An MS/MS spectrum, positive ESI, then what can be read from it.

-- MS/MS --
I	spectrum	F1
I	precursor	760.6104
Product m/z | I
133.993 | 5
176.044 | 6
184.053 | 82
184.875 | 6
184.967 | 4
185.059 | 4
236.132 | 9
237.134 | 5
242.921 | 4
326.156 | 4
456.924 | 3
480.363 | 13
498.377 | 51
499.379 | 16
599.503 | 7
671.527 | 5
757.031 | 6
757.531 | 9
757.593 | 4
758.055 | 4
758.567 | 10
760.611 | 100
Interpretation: Tentative composition C46H82NO7+. This scan alone may not settle the call. RT = 7.9 min

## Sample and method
Organism: Turbinellus floccosus
MS platform: impact HD
Sample: extract: methanol; setting: wild collected, mushroom festival, rural; material: mushroom fruiting body tissue
Dataset: Mount Pisgah Mushrooms 2019 Samples
Tags: Mushrooms, Mount Pisgah
